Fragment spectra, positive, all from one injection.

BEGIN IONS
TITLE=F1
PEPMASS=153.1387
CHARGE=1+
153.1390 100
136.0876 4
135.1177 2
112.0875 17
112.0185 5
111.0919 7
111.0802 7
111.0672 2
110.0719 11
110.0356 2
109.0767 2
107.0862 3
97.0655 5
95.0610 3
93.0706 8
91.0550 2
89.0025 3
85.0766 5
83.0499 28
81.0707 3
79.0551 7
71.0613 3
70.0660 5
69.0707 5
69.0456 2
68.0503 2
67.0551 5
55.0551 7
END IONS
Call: Ion formula probably C9H17N2+. This scan alone may not settle the call. Elutes at 5.2 min.

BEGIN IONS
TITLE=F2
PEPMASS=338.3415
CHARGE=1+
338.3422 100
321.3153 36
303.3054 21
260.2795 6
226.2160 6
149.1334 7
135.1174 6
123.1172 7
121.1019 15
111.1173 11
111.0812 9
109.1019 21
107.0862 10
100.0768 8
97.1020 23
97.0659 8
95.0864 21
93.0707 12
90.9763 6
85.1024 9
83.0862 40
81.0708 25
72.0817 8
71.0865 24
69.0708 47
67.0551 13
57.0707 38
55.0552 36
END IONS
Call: Likely formula C22H43NO ([M+H]+, ion C22H44NO+). This scan alone may not settle the call. Confidence 0.90. Elutes at 5.3 min.
Peak assignments: 55.0552 C4H7+ | 57.0707 C4H9+ | 67.0551 C5H7+ | 69.0708 C5H9+ | 71.0865 C5H11+ | 72.0817 C4H10N+ | 81.0708 C6H9+ | 83.0862 C6H11+ | 85.1024 C6H13+ | 93.0707 C7H9+ | 95.0864 C7H11+ | 97.0659 C6H9O+ | 97.1020 C7H13+ | 100.0768 C5H10NO+ | 107.0862 C8H11+ | 109.1019 C8H13+ | 111.0812 C7H11O+ | 111.1173 C8H15+ | 121.1019 C9H13+ | 123.1172 C9H15+ | 135.1174 C10H15+ | 149.1334 C11H17+ | 303.3054 C22H39+ loss of H2O + NH3 | 338.3422 C22H44NO+ (precursor)

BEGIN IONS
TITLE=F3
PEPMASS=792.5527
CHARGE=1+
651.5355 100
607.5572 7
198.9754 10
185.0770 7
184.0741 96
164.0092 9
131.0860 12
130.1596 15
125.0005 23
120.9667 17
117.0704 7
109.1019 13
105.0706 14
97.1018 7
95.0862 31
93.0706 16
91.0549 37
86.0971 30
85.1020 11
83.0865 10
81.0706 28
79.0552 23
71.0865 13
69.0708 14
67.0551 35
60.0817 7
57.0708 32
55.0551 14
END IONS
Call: Ion formula probably C45H79NO8P+. Confidence 0.85. Elutes at 5.4 min.
Peak assignments: 55.0551 C4H7+ | 57.0708 C4H9+ | 60.0817 C3H10N+ | 67.0551 C5H7+ | 69.0708 C5H9+ | 71.0865 C5H11+ | 79.0552 C6H7+ | 81.0706 C6H9+ | 83.0865 C6H11+ | 85.1020 C6H13+ | 86.0971 C5H12N+ | 91.0549 C7H7+ | 93.0706 C7H9+ | 95.0862 C7H11+ | 97.1018 C7H13+ | 105.0706 C8H9+ | 109.1019 C8H13+ | 117.0704 C9H9+ | 125.0005 C2H6O4P+ | 130.1596 C8H20N+ | 131.0860 C10H11+ | 184.0741 C5H15NO4P+

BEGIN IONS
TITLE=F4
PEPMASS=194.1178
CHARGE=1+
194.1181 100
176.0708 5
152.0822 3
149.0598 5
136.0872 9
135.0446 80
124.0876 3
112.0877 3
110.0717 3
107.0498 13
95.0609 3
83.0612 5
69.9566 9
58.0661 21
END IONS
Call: Likely formula C11H15NO2 ([M+H]+, ion C11H16NO2+). This scan alone may not settle the call. Confidence 0.84. Elutes at 5.4 min.
Peak assignments: 58.0661 C3H8N+ | 107.0498 C7H7O+ loss of C4H9NO | 135.0446 C8H7O2+ loss of C3H9N | 149.0598 C9H9O2+ loss of C2H7N | 194.1181 C11H16NO2+ (precursor)

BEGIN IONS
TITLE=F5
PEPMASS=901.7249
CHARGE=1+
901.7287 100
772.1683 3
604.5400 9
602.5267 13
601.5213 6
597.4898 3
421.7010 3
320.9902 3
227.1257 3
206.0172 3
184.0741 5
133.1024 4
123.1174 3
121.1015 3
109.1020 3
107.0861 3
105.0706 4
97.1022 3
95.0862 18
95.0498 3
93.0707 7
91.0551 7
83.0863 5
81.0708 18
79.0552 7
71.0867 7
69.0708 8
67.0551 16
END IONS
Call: Ion formula probably C57H98NaO6+. Elutes at 5.4 min.
Peak assignments: 67.0551 C5H7+ | 69.0708 C5H9+ | 71.0867 C5H11+ | 79.0552 C6H7+ | 81.0708 C6H9+ | 83.0863 C6H11+ | 91.0551 C7H7+ | 93.0707 C7H9+ | 95.0498 C6H7O+ | 95.0862 C7H11+ | 97.1022 C7H13+ | 105.0706 C8H9+ | 107.0861 C8H11+ | 109.1020 C8H13+ | 121.1015 C9H13+ | 123.1174 C9H15+ | 133.1024 C10H13+ | 184.0741 C9H12O4+• | 227.1257 C10H20NaO4+ | 901.7287 C57H98NaO6+ (precursor)

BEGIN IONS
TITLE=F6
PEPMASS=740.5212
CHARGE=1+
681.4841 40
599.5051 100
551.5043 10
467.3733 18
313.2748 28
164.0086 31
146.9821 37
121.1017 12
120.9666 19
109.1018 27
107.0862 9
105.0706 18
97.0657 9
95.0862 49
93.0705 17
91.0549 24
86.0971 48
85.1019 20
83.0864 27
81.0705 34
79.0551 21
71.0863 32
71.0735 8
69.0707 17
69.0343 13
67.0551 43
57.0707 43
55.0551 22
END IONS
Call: Probably PE 36:4, C41H74NO8P, as [M+H]+. Confidence 0.76. Elutes at 5.4 min.
Peak assignments: 55.0551 C4H7+ | 57.0707 C4H9+ | 67.0551 C5H7+ | 69.0343 C4H5O+ | 69.0707 C5H9+ | 71.0863 C5H11+ | 79.0551 C6H7+ | 81.0705 C6H9+ | 83.0864 C6H11+ | 85.1019 C6H13+ | 86.0971 C5H12N+ | 91.0549 C7H7+ | 93.0705 C7H9+ | 95.0862 C7H11+ | 97.0657 C6H9O+ | 105.0706 C8H9+ | 107.0862 C8H11+ | 109.1018 C8H13+ | 121.1017 C9H13+ | 313.2748 C19H37O3+ | 551.5043 C35H67O4+ | 599.5051 C39H67O4+

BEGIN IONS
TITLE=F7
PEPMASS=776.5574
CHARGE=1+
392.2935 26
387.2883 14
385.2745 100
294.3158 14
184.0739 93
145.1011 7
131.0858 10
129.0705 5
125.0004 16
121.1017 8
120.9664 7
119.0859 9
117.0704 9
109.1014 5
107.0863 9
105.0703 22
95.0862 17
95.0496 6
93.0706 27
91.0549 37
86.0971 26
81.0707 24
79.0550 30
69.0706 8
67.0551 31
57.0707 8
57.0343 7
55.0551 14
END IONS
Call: Ion formula probably C45H79NO7P+. Confidence 0.85. Elutes at 5.4 min.
Peak assignments: 55.0551 C4H7+ | 57.0343 C3H5O+ | 57.0707 C4H9+ | 67.0551 C5H7+ | 69.0706 C5H9+ | 79.0550 C6H7+ | 81.0707 C6H9+ | 86.0971 C5H12N+ | 91.0549 C7H7+ | 93.0706 C7H9+ | 95.0496 C6H7O+ | 95.0862 C7H11+ | 105.0703 C8H9+ | 107.0863 C8H11+ | 109.1014 C8H13+ | 117.0704 C9H9+ | 119.0859 C9H11+ | 121.1017 C9H13+ | 125.0004 C2H6O4P+ | 129.0705 C10H9+ | 131.0858 C10H11+ | 145.1011 C11H13+ | 184.0739 C5H15NO4P+ | 294.3158 C20H40N+ | 392.2935 C20H43NO4P+

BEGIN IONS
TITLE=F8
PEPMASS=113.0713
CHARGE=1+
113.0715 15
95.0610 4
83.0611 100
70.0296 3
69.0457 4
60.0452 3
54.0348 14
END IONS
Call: Likely formula C5H8N2O ([M+H]+, ion C5H9N2O+). Confidence 0.85. Elutes at 5.5 min.
Peak assignments: 54.0348 C3H4N+ loss of C2H5NO | 69.0457 C3H5N2+ loss of C2H4O | 83.0611 C4H7N2+ loss of CH2O | 113.0715 C5H9N2O+ (precursor)

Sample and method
Organism: Mus musculus
Instrument: Q Exactive Plus
This injection: extract: methanol-water then dichloromethane-methanol; latitude and longitude as deposited: 35.19 N, 97.44 W; method: C8 reverse phase, positive polarity, ddMS2, Q Exactive Plus; treatment: influenza A virus infection; material: lung tissue; health: influenza
Study: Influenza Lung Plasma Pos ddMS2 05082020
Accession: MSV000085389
